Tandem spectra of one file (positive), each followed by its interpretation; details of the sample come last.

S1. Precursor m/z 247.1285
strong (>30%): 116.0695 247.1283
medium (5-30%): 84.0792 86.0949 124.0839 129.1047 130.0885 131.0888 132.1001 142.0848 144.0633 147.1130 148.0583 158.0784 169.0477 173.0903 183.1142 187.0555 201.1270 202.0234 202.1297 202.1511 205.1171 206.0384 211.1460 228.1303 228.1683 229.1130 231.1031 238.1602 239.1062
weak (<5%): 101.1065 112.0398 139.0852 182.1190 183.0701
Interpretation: Likely formula C10H18N2O5 ([M+H]+, ion C10H19N2O5+). RT = 0.5 min

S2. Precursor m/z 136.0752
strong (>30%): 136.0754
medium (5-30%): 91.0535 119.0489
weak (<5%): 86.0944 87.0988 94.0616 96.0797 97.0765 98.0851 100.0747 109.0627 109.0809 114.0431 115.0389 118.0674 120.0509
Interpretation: Ion formula C8H10NO+; adduct and structure open. A better scan would help confirm this. Confidence 0.98. RT = 0.6 min.
Annotated peaks: 91.0535 C7H7+ | 119.0489 C8H7O+ | 136.0754 C8H10NO+ (precursor)

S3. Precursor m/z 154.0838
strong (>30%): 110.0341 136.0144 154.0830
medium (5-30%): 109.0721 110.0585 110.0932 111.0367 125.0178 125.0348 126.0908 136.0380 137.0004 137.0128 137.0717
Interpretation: Precursor loses CO2 to 110.0932. Fragments with one fitting formula: 126.0908 C7H12NO+, 110.0341 C4H4N3O+. Formula: undetermined. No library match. RT = 0.6 min

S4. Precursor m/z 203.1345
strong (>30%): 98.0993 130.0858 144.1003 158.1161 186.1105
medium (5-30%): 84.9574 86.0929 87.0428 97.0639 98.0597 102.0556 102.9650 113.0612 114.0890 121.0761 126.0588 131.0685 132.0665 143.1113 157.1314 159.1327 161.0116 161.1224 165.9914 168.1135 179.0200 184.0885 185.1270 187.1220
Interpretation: Precursor loses C2H2O to 161.1224. Formula: undetermined. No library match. RT = 0.6 min

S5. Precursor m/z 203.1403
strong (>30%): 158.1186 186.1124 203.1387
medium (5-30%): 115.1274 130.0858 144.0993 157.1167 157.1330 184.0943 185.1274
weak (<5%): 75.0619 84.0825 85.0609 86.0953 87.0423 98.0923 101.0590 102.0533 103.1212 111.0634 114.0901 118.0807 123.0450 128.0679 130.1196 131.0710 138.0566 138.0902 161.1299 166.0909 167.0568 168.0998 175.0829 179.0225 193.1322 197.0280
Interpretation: Precursor loses NH3 to 186.1124, CH3NO to 158.1186. Fragments with one fitting formula: 157.1330 C8H17N2O+, 130.0858 C6H12NO2+. Formula: undetermined. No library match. RT = 0.6 min

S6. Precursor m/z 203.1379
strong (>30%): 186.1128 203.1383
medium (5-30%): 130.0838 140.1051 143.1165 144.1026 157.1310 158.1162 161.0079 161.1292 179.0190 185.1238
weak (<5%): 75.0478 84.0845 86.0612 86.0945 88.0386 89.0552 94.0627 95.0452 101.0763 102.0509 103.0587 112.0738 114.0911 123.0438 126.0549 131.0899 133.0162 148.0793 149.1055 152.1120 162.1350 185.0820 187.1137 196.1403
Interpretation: Precursor loses CH3NO to 158.1162, CH2O2 to 157.1310, C2H4O2 to 143.1165. Fragments with one fitting formula: 114.0911 C6H12NO+, 88.0386 C3H6NO2+. Formula: undetermined. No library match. RT = 0.6 min

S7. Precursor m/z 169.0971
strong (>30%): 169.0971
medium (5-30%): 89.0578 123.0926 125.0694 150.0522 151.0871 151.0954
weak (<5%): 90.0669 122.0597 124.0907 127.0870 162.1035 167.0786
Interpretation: Ion formula probably C8H13N2O2+. RT = 0.7 min

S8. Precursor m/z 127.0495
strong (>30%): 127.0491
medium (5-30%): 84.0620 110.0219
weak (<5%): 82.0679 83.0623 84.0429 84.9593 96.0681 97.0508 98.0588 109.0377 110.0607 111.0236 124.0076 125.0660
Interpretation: Precursor loses NH3 to 110.0219, H2O to 109.0377, HNCO to 84.0429. Fragments with one fitting formula: 97.0508 C3H5N4+. Formula: undetermined. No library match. RT = 0.7 min

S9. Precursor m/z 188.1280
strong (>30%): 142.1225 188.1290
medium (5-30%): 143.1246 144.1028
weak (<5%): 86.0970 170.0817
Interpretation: Likely formula C9H17NO3 ([M+H]+, ion C9H18NO3+). Likely class: Carboxylic acids and derivatives. A better scan would help confirm this. Confidence 0.90. RT = 0.8 min.
Annotated peaks: 142.1225 C8H16NO+ | 188.1290 C9H18NO3+ (precursor)
Chance of each structure for C9H17NO3 [M+H]+: 4-methyl-2-(propanoylamino)pentanoic acid, CCC(=O)NC(CC(C)C)C(=O)O (4%) | 4-methyl-2-(2-oxopropylamino)pentanoic acid, CC(=O)CNC(CC(C)C)C(=O)O (4%) | 3-methyl-2-(propanoylamino)pentanoic acid, CCC(=O)NC(C(=O)O)C(C)CC (in silico) (3%) | none of these (89%)

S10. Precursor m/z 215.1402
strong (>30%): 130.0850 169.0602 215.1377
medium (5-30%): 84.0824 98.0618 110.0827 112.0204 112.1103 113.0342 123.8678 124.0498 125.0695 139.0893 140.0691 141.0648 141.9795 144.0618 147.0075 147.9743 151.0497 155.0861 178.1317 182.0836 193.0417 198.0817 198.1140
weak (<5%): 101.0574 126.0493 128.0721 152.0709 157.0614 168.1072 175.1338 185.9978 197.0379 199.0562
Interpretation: Fragments with one fitting formula: 113.0342 C4H5N2O2+. Formula: undetermined. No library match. RT = 0.8 min

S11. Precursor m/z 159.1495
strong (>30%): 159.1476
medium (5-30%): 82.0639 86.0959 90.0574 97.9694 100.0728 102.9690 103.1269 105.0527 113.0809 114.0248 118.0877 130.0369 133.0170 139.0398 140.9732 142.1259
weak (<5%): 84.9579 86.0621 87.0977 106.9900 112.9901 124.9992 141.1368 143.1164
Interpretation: Ion formula probably C8H19N2O+. RT = 0.8 min

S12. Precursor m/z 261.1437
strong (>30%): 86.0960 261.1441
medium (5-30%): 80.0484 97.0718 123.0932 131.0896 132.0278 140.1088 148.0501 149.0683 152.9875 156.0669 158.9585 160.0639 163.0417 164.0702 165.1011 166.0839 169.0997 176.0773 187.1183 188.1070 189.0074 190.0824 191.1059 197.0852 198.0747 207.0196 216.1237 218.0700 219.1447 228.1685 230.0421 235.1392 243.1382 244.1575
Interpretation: Likely formula C11H20N2O5 ([M+H]+, ion C11H21N2O5+). A better scan would help confirm this. Confidence 0.75. RT = 0.9 min.
Annotated peaks: 80.0484 C5H6N+ | 86.0960 C5H12N+ | 132.0278 C4H6NO4+ | 164.0702 C9H10NO2+ | 165.1011 C9H13N2O+ | 198.0747 C9H12NO4+ | 261.1441 C11H21N2O5+ (precursor)

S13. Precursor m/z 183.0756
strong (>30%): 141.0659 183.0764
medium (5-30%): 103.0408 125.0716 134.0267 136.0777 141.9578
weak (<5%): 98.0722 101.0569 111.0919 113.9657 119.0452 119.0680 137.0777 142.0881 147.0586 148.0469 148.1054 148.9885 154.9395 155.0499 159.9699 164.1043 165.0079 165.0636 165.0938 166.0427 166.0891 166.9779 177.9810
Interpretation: Precursor loses H2O to 165.0636. Fragments with one fitting formula: 141.0659 C6H9N2O2+. Formula: undetermined. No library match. RT = 1.0 min

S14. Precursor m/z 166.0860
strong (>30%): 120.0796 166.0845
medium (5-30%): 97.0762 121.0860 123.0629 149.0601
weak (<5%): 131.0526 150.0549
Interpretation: [M+H]+ of C9H11NO2, probably Phenylalanine, NC(Cc1ccccc1)C(=O)O. Likely class: Carboxylic acids and derivatives. A better scan would help confirm this. Confidence 0.86. RT = 1.0 min.
Annotated peaks: 120.0796 C8H10N+ phenylalanine immonium | 149.0601 C9H9O2+ | 150.0549 C8H8NO2+ | 166.0845 C9H12NO2+ (precursor)
Chance of each structure for C9H11NO2 [M+H]+: Phenylalanine, NC(Cc1ccccc1)C(=O)O (86%) | none of these (14%)

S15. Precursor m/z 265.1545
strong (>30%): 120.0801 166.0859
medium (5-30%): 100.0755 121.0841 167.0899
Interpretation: Tentatively 2-(5-aminopentanoylamino)-3-phenylpropanoic acid, NCCCCC(=O)NC(Cc1ccccc1)C(=O)O or a related isomer (C14H20N2O3, [M+H]+). Likely class: Carboxylic acids and derivatives. Confidence 0.52. RT = 1.2 min.
Annotated peaks: 100.0755 C5H10NO+ | 120.0801 C8H10N+ | 166.0859 C9H12NO2+
Chance of each structure for C14H20N2O3 [M+H]+: 2-(5-aminopentanoylamino)-3-phenylpropanoic acid, NCCCCC(=O)NC(Cc1ccccc1)C(=O)O (24%) | 2-(4-aminopentanoylamino)-3-phenylpropanoic acid, CC(N)CCC(=O)NC(Cc1ccccc1)C(=O)O (11%) | 2-[(4-amino-2-methylbutanoyl)amino]-3-phenylpropanoic acid, CC(CCN)C(=O)NC(Cc1ccccc1)C(=O)O (4%) | none of these (61%)

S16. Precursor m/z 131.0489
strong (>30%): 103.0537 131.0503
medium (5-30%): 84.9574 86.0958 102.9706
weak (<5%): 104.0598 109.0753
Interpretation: Precursor loses CO to 103.0537. Fragments with one fitting formula: 103.0537 C8H7+. Formula: undetermined. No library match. RT = 1.3 min

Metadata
Organism or sample type: Homo sapiens
MS platform: maXis
Study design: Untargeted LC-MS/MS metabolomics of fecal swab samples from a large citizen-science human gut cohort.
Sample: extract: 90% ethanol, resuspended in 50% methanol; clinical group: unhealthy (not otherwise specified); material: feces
Project: AmericanGut3K dataset
Tags: Fecal
MassIVE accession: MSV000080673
